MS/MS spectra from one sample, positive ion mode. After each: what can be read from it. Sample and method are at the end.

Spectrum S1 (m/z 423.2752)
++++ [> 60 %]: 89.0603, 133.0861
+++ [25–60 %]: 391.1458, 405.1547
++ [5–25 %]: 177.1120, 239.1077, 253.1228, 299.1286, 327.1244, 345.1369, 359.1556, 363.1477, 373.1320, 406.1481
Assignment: Fragments with one fitting formula: 133.0861 C6H13O3+, 89.0603 C4H9O2+. Often a marker: 133.0861 (polyethylene glycol unit), 89.0603 (polyethylene glycol unit); isomers are possible. Elutes at 315 s.

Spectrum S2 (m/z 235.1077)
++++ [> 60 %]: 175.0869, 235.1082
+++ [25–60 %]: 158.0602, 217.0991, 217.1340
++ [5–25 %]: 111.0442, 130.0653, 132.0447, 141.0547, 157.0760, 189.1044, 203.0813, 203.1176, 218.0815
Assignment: Ion C12H15N2O3+, likely [M+H]+ of C12H14N2O3; structure open. Elutes at 174 s.

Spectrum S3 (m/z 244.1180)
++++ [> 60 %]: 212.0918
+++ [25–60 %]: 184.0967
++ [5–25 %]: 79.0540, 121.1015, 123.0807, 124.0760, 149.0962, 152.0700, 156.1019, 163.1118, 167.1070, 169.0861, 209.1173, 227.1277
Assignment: Ion C11H18NO5+, likely [M+H]+ of C11H17NO5; structure open. Elutes at 286 s.

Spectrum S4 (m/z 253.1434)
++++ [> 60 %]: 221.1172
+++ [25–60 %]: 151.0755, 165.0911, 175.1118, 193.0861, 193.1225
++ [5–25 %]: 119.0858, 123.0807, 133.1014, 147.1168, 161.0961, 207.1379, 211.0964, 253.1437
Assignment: Ion C14H21O4+, likely [M+H]+ of C14H20O4; structure open. Elutes at 470 s.

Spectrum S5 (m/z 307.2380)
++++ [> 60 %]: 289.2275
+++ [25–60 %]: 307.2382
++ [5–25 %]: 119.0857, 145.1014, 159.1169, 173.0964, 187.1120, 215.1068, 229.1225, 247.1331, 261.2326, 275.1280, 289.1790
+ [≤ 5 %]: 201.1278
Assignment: Ranked ion formulas (unconfirmed): C18H31N2O2+ (score 0.93, explains 48%). If right, neutral C18H30N2O2, [M+H]+. Mass differences fit H2O to 289.2275, CH2O2 to 261.2326. Fragments with one fitting formula: 159.1169 C12H15+, 145.1014 C11H13+, 119.0857 C9H11+. Elutes at 519 s.

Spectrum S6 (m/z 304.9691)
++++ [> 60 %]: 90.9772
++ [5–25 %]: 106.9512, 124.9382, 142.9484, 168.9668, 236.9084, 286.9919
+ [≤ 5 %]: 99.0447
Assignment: Reads as inorganic or metal-containing ion. Elutes at 34 s.

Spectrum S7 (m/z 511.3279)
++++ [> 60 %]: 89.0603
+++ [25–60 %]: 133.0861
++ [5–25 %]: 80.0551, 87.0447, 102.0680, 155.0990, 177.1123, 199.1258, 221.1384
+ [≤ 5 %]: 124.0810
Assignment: Ranked ion formulas (unconfirmed): C28H47O8+ (score 0.10, explains 72%). Fragments with one fitting formula: 133.0861 C6H13O3+, 89.0603 C4H9O2+, 87.0447 C4H7O2+. Often a marker: 133.0861 (polyethylene glycol unit), 89.0603 (polyethylene glycol unit); isomers are possible. Elutes at 335 s.

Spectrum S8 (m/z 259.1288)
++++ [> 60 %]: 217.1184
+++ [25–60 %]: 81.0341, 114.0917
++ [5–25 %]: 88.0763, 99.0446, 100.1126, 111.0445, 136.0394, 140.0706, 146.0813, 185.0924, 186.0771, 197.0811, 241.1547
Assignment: Ion C11H19N2O5+, likely [M+H]+ of C11H18N2O5; structure open. Elutes at 171 s.

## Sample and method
Source given for the study: environmental samples
Acquired on: Q Exactive
Extract: solid-phase extraction, PPL cartridge
Setting: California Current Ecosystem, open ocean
Material: seawater dissolved organic matter
Project: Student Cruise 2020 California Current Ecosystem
